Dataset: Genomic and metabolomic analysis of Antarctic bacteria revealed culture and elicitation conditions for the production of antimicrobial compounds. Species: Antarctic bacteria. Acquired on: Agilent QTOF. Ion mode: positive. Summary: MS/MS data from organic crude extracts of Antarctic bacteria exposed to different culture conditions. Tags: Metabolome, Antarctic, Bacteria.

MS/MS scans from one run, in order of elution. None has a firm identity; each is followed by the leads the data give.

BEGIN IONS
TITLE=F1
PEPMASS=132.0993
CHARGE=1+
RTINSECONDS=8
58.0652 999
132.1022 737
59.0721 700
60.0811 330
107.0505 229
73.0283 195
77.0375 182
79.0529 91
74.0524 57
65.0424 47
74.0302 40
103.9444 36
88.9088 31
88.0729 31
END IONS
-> Small ions: 60.0811 C3H10N+, 58.0652 C3H8N+. No confident formula. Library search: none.

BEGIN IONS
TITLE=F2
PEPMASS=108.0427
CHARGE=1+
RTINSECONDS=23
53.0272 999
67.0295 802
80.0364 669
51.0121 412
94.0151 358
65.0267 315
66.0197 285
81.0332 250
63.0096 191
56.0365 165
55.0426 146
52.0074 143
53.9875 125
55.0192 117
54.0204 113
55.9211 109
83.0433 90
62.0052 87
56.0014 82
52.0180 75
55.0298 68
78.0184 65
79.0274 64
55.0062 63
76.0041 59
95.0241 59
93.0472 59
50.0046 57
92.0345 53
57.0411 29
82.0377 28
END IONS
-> Small ions: 67.0295 C3H3N2+, 55.0298 C2H3N2+, 55.0192 C3H3O+. No confident formula. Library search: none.

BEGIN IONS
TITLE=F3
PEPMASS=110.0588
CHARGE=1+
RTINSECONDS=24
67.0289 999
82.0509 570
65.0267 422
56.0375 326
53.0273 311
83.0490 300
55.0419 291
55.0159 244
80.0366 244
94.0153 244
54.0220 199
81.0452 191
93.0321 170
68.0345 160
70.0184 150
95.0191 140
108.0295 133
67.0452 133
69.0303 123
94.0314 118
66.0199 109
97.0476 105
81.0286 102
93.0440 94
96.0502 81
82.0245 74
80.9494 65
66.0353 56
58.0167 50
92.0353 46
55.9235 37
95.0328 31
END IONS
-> Ion formula C6H8NO+; adduct and structure open. This scan alone may not settle the call.

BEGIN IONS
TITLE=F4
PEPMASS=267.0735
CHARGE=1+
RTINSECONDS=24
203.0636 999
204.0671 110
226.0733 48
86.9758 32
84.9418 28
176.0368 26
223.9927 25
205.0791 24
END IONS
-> Ion formula probably C10H16N2NaO3S+. This scan alone may not settle the call.

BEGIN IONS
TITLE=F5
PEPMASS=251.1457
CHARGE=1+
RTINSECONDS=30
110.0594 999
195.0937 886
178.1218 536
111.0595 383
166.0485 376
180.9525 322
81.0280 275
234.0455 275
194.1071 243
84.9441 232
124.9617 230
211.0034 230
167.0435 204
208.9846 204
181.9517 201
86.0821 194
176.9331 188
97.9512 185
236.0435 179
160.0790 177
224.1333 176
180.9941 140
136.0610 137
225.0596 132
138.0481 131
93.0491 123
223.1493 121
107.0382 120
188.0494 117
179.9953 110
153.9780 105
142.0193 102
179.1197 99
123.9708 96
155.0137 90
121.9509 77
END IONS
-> Mass differences fit HCN to 224.1333, CO to 223.1493. No confident formula. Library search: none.

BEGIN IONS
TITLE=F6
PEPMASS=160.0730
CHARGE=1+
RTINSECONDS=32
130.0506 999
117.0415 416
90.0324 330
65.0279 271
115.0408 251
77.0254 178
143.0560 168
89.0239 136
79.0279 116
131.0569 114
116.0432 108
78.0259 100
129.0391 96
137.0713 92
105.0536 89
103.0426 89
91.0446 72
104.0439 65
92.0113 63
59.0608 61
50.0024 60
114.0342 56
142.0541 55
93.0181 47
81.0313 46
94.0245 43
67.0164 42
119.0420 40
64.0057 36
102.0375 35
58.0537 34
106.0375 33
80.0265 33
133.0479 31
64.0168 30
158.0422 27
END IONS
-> Ion formula probably C8H11NNaO+. Another ion of the same compound would help confirm this. Some main peaks are unassigned, so the spectrum may be mixed.

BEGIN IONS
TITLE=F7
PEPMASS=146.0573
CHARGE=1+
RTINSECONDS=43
65.0362 999
51.0206 711
104.0453 620 C5H7NNa+ (C2H2O lost)
92.0472 608 C4H7NNa+ (C3H2O lost)
91.0529 562
58.0628 527
77.0350 520
118.0375 370
66.0303 339 C2H5NNa+ (C5H4O lost)
94.0605 312
53.0360 276
105.0585 270
132.0640 270
81.0417 253
128.0432 246
75.0203 239
80.0459 236 C3H7NNa+ (C4H2O lost)
89.0332 233
90.0435 171
131.0664 156
93.0518 156
94.0218 151
118.0667 145
116.0436 136
95.0297 131
121.0797 121
78.0409 114
101.0376 108
133.0823 105
108.0632 101
105.9971 100
133.0671 99
119.0535 98
75.1001 96
93.9306 71
106.0588 57
END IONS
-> Ion formula probably C7H9NNaO+.

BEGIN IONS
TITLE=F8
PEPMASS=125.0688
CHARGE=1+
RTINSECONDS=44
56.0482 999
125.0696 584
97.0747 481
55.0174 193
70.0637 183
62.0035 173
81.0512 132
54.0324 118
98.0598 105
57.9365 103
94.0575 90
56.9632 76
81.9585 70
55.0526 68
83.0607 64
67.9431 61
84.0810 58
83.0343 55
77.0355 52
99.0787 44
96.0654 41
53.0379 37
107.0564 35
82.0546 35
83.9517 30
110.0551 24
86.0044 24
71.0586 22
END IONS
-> Mass differences fit CO to 97.0747. Small ions: 83.0607 C4H7N2+, 70.0637 C4H8N+, 56.0482 C3H6N+, 55.0526 C4H7+, 55.0174 C3H3O+, 54.0324 C3H4N+. No confident formula. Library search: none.

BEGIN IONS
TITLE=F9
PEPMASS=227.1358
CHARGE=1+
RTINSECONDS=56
227.1373 999 precursor
86.0956 152 C5H12N+
86.0585 82 C4H8NO+
181.1298 79
153.1378 41 C9H17N2+ (C2H2O3 lost)
68.0477 39 C4H6N+
182.1337 31
199.1419 27 C10H19N2O2+ (CO lost)
87.0965 26
154.1373 22
69.0669 18
166.1200 17
70.0621 13
114.0526 13
209.1274 12 C11H17N2O2+ (H2O lost)
107.0457 11 C2H7N2O3+
200.1433 10
136.1083 9
170.0621 8
96.0759 7
98.0927 7
179.1100 6
END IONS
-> [M+H]+ of C11H18N2O3; probably cyclo(L-Leu-L-4-Hyp), CC(C)CC1NC(=O)C2CC(O)CN2C1=O or a near isomer. Class: Carboxylic acids and derivatives. This scan alone may not settle the call.
Possible structures for C11H18N2O3 [M+H]+ (probability): cyclo(L-Leu-L-4-Hyp), CC(C)CC1NC(=O)C2CC(O)CN2C1=O 0.44 | CCC(C)C1NC(=O)C2CC(O)CN2C1=O 0.04 | CC(C)CC1NC(=O)C2C(O)CCN2C1=O 0.04 | not listed 0.48

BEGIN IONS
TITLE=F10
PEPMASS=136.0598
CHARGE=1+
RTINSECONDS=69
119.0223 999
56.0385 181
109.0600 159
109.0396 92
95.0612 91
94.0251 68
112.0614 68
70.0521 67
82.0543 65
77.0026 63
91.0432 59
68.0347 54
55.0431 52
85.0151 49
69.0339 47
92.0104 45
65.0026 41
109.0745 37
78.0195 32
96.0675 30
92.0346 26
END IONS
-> Ion formula probably C5H6N5+. This scan alone may not settle the call.

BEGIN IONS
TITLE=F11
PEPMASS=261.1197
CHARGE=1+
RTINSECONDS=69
86.0469 999
120.0670 643
114.0409 352
68.0364 242
170.0500 225
121.0707 201
233.1099 184
172.0606 174
215.1016 145
131.0344 136
206.0736 119
162.0781 94
187.0693 94
219.1042 84
163.0768 82
136.0626 79
87.0539 78 C3H7N2O+
188.1067 77 C12H14NO+ (C2H3NO2 lost)
245.0804 75
149.9546 68
190.0700 62
188.0906 58
170.0876 58
248.0070 54
219.0735 53 C11H11N2O3+ (C3H6 lost)
246.0491 53
146.9932 53
182.1222 50
236.0600 48
187.1022 48
217.0555 47
205.0416 41
106.0443 37
143.0504 35
121.0364 31
179.9819 30
END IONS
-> Ion formula probably C14H17N2O3+. This scan alone may not settle the call.
Possible structures for C14H16N2O3 [M+H]+ (probability): O=C1NC(Cc2ccccc2)C(=O)N2CCC(O)C12 0.10 | cyclo(Phe-4-Hyp), O=C1C(Cc2ccccc2)N=C(O)C2CC(O)CN12 0.04 | cyclo(-L-Phe-D-6-Hyp), O=C1C(Cc2ccccc2)N=C(O)C2(O)CCCN12 0.03 | not listed 0.83

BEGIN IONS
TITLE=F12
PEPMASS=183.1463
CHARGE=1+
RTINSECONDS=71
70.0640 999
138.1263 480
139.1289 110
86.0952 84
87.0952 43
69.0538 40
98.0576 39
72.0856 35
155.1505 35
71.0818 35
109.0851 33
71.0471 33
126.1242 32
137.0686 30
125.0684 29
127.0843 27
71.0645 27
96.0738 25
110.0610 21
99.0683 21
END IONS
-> Mass differences fit CH3NO to 138.1263. Small ions: 86.0952 C5H12N+, 70.0640 C4H8N+. No confident formula. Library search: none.

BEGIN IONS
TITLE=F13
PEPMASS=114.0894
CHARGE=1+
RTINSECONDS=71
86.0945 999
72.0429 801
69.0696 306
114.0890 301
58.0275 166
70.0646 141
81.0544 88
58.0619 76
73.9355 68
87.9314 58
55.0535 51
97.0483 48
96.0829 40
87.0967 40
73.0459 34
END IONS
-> Mass differences fit CO to 86.0945, C3H6 to 72.0429, C4H8 to 58.0275. Small ions: 72.0429 C3H6NO+, 70.0646 C4H8N+, 69.0696 C5H9+, 58.0275 C2H4NO+, 55.0535 C4H7+. No confident formula. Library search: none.

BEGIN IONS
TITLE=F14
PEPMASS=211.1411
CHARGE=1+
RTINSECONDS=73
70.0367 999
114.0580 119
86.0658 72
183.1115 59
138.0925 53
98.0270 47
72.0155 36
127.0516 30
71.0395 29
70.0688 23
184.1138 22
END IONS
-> Ion formula probably C11H19N2O2+. Some main peaks are unassigned, so the spectrum may be mixed.

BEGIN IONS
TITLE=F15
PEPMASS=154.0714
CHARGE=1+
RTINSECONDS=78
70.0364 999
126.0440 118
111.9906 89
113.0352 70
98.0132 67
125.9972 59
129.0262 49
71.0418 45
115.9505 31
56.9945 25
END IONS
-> Ion formula probably C5H8N5O+. This scan alone may not settle the call.
